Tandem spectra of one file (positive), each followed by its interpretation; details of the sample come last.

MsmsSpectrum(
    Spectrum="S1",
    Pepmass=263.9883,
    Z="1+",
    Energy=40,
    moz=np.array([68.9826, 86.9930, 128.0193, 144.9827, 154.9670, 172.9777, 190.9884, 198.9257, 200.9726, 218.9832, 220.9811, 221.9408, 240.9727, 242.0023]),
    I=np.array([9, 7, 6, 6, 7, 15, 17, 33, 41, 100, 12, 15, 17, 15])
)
Likely inorganic or metal-containing ion. It comes off at 7.8 min.

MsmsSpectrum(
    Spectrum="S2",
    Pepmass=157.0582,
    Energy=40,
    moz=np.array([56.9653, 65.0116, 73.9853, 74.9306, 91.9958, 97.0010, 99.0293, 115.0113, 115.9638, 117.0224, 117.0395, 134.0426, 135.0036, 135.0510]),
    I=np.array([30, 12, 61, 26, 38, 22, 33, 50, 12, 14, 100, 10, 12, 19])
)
Reads as magnesium adduct ion (MgC5H11NO3+). It comes off at 7.8 min.

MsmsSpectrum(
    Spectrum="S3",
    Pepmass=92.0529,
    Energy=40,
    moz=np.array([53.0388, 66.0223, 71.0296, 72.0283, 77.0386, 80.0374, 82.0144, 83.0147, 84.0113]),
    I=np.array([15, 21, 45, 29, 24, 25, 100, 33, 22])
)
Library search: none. Formula: undetermined. The spectrum may be mixed. It comes off at 7.8 min.

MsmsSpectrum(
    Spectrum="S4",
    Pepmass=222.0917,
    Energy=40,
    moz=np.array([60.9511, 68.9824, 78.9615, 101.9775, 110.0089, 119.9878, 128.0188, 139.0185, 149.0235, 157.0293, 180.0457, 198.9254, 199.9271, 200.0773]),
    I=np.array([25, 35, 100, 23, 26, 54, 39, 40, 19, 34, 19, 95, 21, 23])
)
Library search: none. Formula: undetermined. Precursor loses C3H6 to 180.0457. It comes off at 7.8 min.

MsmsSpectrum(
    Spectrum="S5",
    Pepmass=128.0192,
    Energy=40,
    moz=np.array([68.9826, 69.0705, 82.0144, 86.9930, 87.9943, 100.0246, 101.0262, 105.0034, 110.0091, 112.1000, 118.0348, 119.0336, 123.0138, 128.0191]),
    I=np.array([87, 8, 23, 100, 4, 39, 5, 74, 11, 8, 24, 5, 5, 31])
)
Reads as magnesium adduct ion (MgC3H6NO3+). It comes off at 7.8 min.

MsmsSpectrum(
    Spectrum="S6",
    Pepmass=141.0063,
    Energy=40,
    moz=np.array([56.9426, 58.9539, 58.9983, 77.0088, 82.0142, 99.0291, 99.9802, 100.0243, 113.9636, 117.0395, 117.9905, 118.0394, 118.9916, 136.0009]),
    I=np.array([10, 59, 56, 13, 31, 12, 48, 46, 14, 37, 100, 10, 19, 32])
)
Reads as magnesium adduct ion (MgC4H6N2Cl+). It comes off at 7.8 min.

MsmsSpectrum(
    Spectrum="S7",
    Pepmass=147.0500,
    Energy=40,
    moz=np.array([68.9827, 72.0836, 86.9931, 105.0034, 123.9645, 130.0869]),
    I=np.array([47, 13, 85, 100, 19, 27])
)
Reads as magnesium adduct ion (MgC4H11O4+). It comes off at 7.8 min.

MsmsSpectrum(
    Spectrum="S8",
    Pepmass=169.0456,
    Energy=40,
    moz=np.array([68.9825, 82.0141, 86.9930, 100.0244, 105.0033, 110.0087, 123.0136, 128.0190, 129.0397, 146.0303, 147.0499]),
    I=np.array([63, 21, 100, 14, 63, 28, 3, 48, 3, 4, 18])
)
Reads as magnesium adduct ion (MgC5H9N2O3+). It comes off at 7.8 min.

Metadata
Organism or sample type: Homo sapiens
Instrument: Thermo Orbitrap Exploris 120
Preparation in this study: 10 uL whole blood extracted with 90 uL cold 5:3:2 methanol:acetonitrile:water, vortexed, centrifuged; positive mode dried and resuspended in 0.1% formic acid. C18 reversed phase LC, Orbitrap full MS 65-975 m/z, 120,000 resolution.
Method: positive ion mode, C18
Material: whole blood
Sample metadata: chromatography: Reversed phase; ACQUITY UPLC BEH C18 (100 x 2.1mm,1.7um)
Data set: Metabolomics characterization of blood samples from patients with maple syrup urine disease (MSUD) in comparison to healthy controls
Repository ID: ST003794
